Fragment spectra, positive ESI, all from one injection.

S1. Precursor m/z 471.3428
136.0761 3, 149.0963 6 C10H13O+, 151.1121 3, 176.1072 11 C11H14NO+, 177.1107 2, 178.1230 46 C11H16NO+, 179.1265 8, 204.1025 3, 222.1129 11 C12H16NO3+, 223.1156 4, 224.1284 5 C12H18NO3+, 240.1232 4, 250.1077 100 C13H16NO4+, 251.1110 27, 252.1142 2, 268.1183 15, 269.1214 3
ID: Tentative composition C25H47N2O6+. This ion alone may not settle the call. (p = 0.85). Elutes at 417 s.

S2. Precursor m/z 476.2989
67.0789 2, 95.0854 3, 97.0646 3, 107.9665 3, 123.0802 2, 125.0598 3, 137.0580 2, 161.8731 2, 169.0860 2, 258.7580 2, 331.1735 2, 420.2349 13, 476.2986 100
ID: Tentative composition C25H43NNaO6+. Elutes at 416 s.

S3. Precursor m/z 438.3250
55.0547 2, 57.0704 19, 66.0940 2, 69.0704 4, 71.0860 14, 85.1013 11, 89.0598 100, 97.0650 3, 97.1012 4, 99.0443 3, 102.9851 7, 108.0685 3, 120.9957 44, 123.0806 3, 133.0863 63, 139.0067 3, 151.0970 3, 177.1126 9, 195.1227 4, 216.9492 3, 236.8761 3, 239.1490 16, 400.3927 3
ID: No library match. Ranked ion formulas (unconfirmed): C22H48NO5S+ (score 0.26, explains 86%). Fragments with one fitting formula: 133.0863 C6H13O3+, 89.0598 C4H9O2+, 85.1013 C6H13+, 71.0860 C5H11+, 57.0704 C4H9+. Possible markers: 133.0863 (polyethylene glycol unit), 89.0598 (polyethylene glycol unit). Elutes at 411 s.

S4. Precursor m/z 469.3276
89.0600 3, 176.1074 2, 202.0869 9 C12H12NO2+, 206.0815 34 C11H12NO3+, 220.0970 11 C12H14NO3+, 230.0819 5 C13H12NO3+, 248.0921 100 C13H14NO4+, 249.0947 7, 266.1025 8, 304.1543 3
ID: Likely formula C25H41NO6 ([M+NH4]+, ion C25H45N2O6+). (p = 0.83). Elutes at 418 s.

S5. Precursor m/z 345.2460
57.0704 44 C4H9+, 69.0703 7 C5H9+, 71.0859 37 C5H11+, 73.0287 16 C3H5O2+, 74.9902 4 C2H3OS+, 75.8774 3, 85.1013 21 C6H13+, 87.0264 21 C4H7S+, 97.1013 4, 101.0600 4 C5H9O2+, 102.9850 63 C3H3O2S+, 107.9672 19, 120.9957 100 C3H5O3S+, 123.0419 6, 123.0803 6 C8H11O+, 137.0584 5, 159.0476 10 C7H11O2S+, 163.0759 4, 177.0592 6 C7H13O3S+, 177.8723 4, 197.0779 4, 237.7776 4, 318.9417 4, 345.2452 13 precursor
ID: Tentative composition C19H37O3S+. (p = 0.65). Elutes at 413 s.

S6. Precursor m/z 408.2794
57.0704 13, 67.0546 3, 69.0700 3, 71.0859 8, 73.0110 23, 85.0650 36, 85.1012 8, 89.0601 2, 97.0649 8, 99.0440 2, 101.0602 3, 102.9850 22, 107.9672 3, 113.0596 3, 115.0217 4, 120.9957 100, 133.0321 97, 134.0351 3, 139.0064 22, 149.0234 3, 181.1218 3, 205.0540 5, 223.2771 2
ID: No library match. No confident formula. Fragments with one fitting formula: 97.0649 C6H9O+, 85.1012 C6H13+, 85.0650 C5H9O+, 71.0859 C5H11+, 57.0704 C4H9+. Elutes at 418 s.

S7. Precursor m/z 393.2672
57.0704 19 C4H9+, 59.0497 3, 69.0703 4, 71.0859 13 C5H11+, 85.1014 9 C6H13+, 89.0598 41, 95.0856 3, 97.0649 5 C6H9O+, 99.0440 6 C5H7O2+, 100.0480 3, 101.0598 4 C5H9O2+, 102.9850 31 C3H3O2S+, 107.0704 2, 109.0648 2, 113.0599 5 C6H9O2+, 115.0757 3, 119.0165 3, 120.9957 100 C3H5O3S+, 123.0803 3, 131.0719 3, 133.0863 17, 137.0964 3, 139.0065 8 C3H7O4S+, 141.0916 2, 149.0238 6, 150.0271 5, 150.9076 2, 151.0968 3, 177.1125 6, 195.1232 23 C8H19O5+
ID: Tentative composition C20H41O5S+. (p = 0.53). Elutes at 411 s.

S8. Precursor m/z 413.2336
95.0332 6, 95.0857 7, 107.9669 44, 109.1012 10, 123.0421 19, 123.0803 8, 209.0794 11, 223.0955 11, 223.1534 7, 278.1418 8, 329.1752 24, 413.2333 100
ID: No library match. No confident formula. Fragments with one fitting formula: 123.0803 C8H11O+, 109.1012 C8H13+, 95.0857 C7H11+. Elutes at 418 s.

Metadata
Species: Homo sapiens
MS platform: Q Exactive
Preparation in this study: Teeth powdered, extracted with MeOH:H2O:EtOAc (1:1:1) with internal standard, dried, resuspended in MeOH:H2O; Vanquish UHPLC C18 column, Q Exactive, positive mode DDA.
Treatment: no bleaching (control)
Material: tooth crown (enamel and dentin)
Method: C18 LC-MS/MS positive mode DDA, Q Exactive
Study: phase 3 300 human teeth samples
Repository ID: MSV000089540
